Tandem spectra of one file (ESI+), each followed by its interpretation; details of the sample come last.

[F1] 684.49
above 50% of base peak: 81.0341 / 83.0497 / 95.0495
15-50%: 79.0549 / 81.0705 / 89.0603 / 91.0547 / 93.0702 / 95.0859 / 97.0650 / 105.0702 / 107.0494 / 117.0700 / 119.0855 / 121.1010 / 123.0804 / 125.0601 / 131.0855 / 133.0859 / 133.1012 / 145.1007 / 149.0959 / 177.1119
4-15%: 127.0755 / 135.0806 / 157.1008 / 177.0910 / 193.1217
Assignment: Small ions: 157.1008 C12H13+, 145.1007 C11H13+, 135.0806 C9H11O+, 133.1012 C10H13+, 133.0859 C6H13O3+, 131.0855 C10H11+, 127.0755 C7H11O2+, 125.0601 C7H9O2+, 123.0804 C8H11O+, 121.1010 C9H13+, 119.0855 C9H11+, 117.0700 C9H9+, 107.0494 C7H7O+, 105.0702 C8H9+, 97.0650 C6H9O+, 95.0859 C7H11+, 95.0495 C6H7O+, 93.0702 C7H9+, 91.0547 C7H7+, 89.0603 C4H9O2+, 83.0497 C5H7O+, 81.0705 C6H9+, 81.0341 C5H5O+, 79.0549 C6H7+. Retention 260 s.

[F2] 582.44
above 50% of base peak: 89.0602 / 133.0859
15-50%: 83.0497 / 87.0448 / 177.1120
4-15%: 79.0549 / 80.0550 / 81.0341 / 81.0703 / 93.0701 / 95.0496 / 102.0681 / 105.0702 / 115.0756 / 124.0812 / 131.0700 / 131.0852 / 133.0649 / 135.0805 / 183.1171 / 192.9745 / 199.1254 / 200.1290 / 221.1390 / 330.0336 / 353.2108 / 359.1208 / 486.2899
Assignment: Small ions: 135.0805 C9H11O+, 133.0859 C6H13O3+, 115.0756 C6H11O2+, 105.0702 C8H9+, 95.0496 C6H7O+, 93.0701 C7H9+, 89.0602 C4H9O2+, 87.0448 C4H7O2+, 83.0497 C5H7O+, 81.0703 C6H9+, 81.0341 C5H5O+, 79.0549 C6H7+. Retention 263 s.

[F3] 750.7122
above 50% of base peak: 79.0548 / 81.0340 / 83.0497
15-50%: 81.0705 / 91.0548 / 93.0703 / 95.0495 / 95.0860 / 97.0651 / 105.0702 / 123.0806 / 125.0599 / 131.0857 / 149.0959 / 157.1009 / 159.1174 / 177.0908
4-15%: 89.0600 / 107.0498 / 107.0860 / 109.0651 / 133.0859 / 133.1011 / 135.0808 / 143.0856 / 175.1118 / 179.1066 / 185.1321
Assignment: Small ions: 159.1174 C12H15+, 157.1009 C12H13+, 143.0856 C11H11+, 135.0808 C9H11O+, 133.1011 C10H13+, 133.0859 C6H13O3+, 131.0857 C10H11+, 125.0599 C7H9O2+, 123.0806 C8H11O+, 109.0651 C7H9O+, 107.0860 C8H11+, 107.0498 C7H7O+, 105.0702 C8H9+, 97.0651 C6H9O+, 95.0860 C7H11+, 95.0495 C6H7O+, 93.0703 C7H9+, 91.0548 C7H7+, 89.0600 C4H9O2+, 83.0497 C5H7O+, 81.0705 C6H9+, 81.0340 C5H5O+, 79.0548 C6H7+. Retention 264 s.

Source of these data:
Sample origin: Homo sapiens
Instrument: Q Exactive
Study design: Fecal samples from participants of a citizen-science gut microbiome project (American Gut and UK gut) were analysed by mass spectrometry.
Method: Q Exactive
Material: feces
Data set: AMG SeedGrant
MassIVE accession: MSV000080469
